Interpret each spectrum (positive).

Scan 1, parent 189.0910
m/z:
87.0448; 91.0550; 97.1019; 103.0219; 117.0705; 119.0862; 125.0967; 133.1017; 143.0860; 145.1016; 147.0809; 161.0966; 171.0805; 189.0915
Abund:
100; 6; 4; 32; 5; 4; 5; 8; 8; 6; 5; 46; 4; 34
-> Ion formula probably C12H13O2+. (p = 0.83). Observed at 11.7 min.
Peak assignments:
  189.0915 C12H13O2+ (precursor)
  171.0805 C12H11O+ loss of H2O
  161.0966 C11H13O+ loss of CO
  147.0809 C10H11O+ loss of C2H2O
  145.1016 C11H13+ loss of CO2
  143.0860 C11H11+ loss of CH2O2
  133.1017 C10H13+ loss of C2O2
  119.0862 C9H11+ loss of C3H2O2
  117.0705 C9H9+ loss of C3H4O2
  91.0550 C7H7+ loss of C5H6O2
  87.0448 C4H7O2+ loss of C8H6

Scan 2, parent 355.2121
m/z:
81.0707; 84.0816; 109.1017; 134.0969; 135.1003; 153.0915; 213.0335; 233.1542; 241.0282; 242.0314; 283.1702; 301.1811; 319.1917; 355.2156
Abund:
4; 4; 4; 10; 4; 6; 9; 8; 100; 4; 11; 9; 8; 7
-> Ion formula probably C19H31O6+. Observed at 11.7 min.

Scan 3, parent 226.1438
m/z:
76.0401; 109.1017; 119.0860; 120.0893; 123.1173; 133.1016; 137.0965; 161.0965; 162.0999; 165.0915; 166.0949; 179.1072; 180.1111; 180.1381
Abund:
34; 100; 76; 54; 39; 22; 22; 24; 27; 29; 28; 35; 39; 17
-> Likely formula C12H19NO3 ([M+H]+, ion C12H20NO3+). (p = 0.81). Observed at 11.7 min.
Peak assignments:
  179.1072 C11H15O2+ loss of CH5NO
  165.0915 C10H13O2+ loss of C2H7NO
  161.0965 C11H13O+ loss of CH7NO2
  137.0965 C9H13O+ loss of C3H7NO2
  133.1016 C10H13+ loss of C2H7NO3
  123.1173 C9H15+ loss of C3H5NO3
  119.0860 C9H11+ loss of C3H9NO3
  109.1017 C8H13+ loss of C4H7NO3
  76.0401 C2H6NO2+ loss of C10H14O

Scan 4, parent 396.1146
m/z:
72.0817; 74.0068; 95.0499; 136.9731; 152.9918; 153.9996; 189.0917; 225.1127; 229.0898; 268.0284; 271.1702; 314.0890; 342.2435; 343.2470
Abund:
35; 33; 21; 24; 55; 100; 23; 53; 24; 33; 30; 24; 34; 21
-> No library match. Formula: undetermined. By mass alone: 95.0499 C6H7O+, 72.0817 C4H10N+. Observed at 11.7 min.

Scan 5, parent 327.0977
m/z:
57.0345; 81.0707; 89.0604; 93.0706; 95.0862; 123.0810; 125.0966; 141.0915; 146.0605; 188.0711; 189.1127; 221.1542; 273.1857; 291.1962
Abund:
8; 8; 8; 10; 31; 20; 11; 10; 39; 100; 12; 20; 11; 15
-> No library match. Tentative formulas, best first: C17H15N2O5+ (score 0.11, explains 80%). By mass alone: 125.0966 C8H13O+, 123.0810 C8H11O+, 95.0862 C7H11+, 93.0706 C7H9+, 89.0604 C4H9O2+, 81.0707 C6H9+, 57.0345 C3H5O+. Observed at 11.7 min.

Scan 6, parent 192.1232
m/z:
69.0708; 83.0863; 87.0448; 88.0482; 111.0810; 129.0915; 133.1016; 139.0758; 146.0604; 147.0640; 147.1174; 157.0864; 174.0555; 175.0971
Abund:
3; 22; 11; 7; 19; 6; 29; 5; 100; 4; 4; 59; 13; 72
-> Composition C8H18NO4+; not identified further. (p = 0.96). Observed at 11.7 min.
Peak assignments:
  175.0971 C8H15O4+ loss of NH3
  157.0864 C8H13O3+ loss of H2O + NH3
  139.0758 C8H11O2+ loss of 2 H2O + NH3
  129.0915 C7H13O2+ loss of CH5NO2
  111.0810 C7H11O+ loss of CH7NO3
  87.0448 C4H7O2+ loss of C4H11NO2
  83.0863 C6H11+ loss of C2H7NO4

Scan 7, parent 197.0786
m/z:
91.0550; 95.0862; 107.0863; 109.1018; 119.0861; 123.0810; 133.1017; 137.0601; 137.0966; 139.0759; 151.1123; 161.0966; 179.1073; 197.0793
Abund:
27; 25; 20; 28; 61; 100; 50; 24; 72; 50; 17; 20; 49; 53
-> Likely formula C8H14O4 ([M+Na]+, ion C8H14NaO4+). (p = 0.74). Observed at 11.7 min.
Peak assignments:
  197.0793 C8H14NaO4+ (precursor)
  139.0759 C8H11O2+ loss of H3NaO2
  137.0601 C8H9O2+ loss of H5NaO2
  123.0810 C8H11O+ loss of H3NaO3
  95.0862 C7H11+ loss of CH3NaO4
  91.0550 C7H7+ loss of CH7NaO4

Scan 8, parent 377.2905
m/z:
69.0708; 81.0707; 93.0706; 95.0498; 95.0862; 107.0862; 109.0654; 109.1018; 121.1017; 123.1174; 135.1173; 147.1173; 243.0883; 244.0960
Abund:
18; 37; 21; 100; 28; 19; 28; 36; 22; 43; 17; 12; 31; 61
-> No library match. Formula: undetermined. By mass alone: 147.1173 C11H15+, 135.1173 C10H15+, 123.1174 C9H15+, 121.1017 C9H13+, 109.1018 C8H13+, 109.0654 C7H9O+, 107.0862 C8H11+, 95.0862 C7H11+, 95.0498 C6H7O+, 93.0706 C7H9+, 81.0707 C6H9+, 69.0708 C5H9+. Observed at 11.7 min.

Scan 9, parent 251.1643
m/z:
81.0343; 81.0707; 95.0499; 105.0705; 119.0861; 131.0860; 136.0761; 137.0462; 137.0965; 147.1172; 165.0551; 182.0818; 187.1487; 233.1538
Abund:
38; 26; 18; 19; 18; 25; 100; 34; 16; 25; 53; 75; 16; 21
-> Likely formula C15H22O3 ([M+H]+, ion C15H23O3+). This scan alone may not settle the call. (p = 0.77). Observed at 11.7 min.
Peak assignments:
  233.1538 C15H21O2+ loss of H2O
  187.1487 C14H19+ loss of CH2O2 + H2O
  165.0551 C9H9O3+ loss of C6H14
  147.1172 C11H15+ loss of C4H8O3
  137.0965 C9H13O+ loss of C6H10O2
  131.0860 C10H11+ loss of C5H12O3
  119.0861 C9H11+ loss of C6H12O3
  105.0705 C8H9+ loss of C7H14O3
  95.0499 C6H7O+ loss of C9H16O2
  81.0707 C6H9+ loss of C9H14O3
  81.0343 C5H5O+ loss of C10H18O2

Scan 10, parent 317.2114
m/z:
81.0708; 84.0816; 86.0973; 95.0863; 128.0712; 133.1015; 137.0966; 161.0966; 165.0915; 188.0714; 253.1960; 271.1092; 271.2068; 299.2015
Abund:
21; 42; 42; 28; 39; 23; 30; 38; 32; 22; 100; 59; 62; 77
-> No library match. Formula: undetermined. Precursor loses H2O to 299.2015, CH2O2 to 271.2068, CH2O2 + H2O to 253.1960. By mass alone: 133.1015 C10H13+, 95.0863 C7H11+, 86.0973 C5H12N+, 84.0816 C5H10N+, 81.0708 C6H9+. Observed at 11.7 min.

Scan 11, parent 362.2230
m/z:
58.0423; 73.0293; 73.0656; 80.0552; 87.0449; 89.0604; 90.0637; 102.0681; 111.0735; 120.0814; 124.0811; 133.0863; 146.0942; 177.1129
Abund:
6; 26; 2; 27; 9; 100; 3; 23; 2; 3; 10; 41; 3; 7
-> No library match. Formula: undetermined. By mass alone: 89.0604 C4H9O2+, 87.0449 C4H7O2+, 73.0293 C3H5O2+. Observed at 11.7 min.

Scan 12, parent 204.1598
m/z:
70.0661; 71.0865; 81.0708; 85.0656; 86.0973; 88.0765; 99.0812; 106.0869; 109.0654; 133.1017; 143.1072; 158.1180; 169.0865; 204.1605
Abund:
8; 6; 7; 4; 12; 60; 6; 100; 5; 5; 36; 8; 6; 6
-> [M+H]+ of C10H21NO3, probably N,N-bis(2-hydroxyethyl)hexanamide, CCCCCC(=O)N(CCO)CCO. (p = 0.74). Observed at 11.7 min.
Peak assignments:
  204.1605 C10H22NO3+ (precursor)
  158.1180 C8H16NO2+ loss of C2H6O
  143.1072 C8H15O2+ loss of C2H7NO
  133.1017 C10H13+ loss of H9NO3
  109.0654 C7H9O+ loss of C3H13NO2
  106.0869 C4H12NO2+ from *N(CCO)CCO
  99.0812 C6H11O+ from *C(=O)CCCCC
  88.0765 C4H10NO+ loss of C6H12O2
  86.0973 C5H12N+ loss of C5H10O3
  85.0656 C5H9O+ loss of C5H13NO2
  81.0708 C6H9+ loss of C4H13NO3
  71.0865 C5H11+ from *CCCCC
  70.0661 C4H8N+ loss of C6H14O3
Chance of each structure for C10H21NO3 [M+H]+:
  0.74 N,N-bis(2-hydroxyethyl)hexanamide, CCCCCC(=O)N(CCO)CCO
  0.26 something else

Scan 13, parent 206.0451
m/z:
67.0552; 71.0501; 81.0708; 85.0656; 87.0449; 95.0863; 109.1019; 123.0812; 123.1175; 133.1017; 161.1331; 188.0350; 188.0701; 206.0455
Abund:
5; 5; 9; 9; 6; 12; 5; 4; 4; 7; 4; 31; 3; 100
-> Composition C10H8NO4+; not identified further. This scan alone may not settle the call. Observed at 11.7 min.

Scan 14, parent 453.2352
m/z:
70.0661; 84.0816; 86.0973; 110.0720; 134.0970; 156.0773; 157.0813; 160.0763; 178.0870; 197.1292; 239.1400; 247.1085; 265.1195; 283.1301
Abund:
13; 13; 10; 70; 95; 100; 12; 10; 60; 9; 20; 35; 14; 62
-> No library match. Tentative formulas, best first: C21H33N4O7+ (score 0.23, explains 91%). By mass alone: 156.0773 C6H10N3O2+, 134.0970 C9H12N+, 110.0720 C5H8N3+, 86.0973 C5H12N+, 84.0816 C5H10N+, 70.0661 C4H8N+. Observed at 11.8 min.

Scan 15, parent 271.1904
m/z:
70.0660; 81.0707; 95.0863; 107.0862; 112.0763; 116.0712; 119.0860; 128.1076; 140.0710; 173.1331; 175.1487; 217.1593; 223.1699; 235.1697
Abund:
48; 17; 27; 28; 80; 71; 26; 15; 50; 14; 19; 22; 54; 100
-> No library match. Formula: undetermined. Precursor loses 2 H2O to 235.1697, 3 H2O to 217.1593. By mass alone: 107.0862 C8H11+, 95.0863 C7H11+, 81.0707 C6H9+, 70.0660 C4H8N+. Observed at 11.8 min.

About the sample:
Source: Mus musculus
MS platform: Q-Exactive
Preparation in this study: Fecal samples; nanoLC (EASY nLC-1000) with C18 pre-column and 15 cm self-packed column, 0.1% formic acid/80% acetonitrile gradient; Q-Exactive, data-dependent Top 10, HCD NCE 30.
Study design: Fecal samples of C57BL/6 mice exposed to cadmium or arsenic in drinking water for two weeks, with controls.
Time: 2 weeks exposure
Method: nanoLC Q-Exactive positive DDA
Material: feces
Medium: drinking water
Strain: C57BL/6
Dataset: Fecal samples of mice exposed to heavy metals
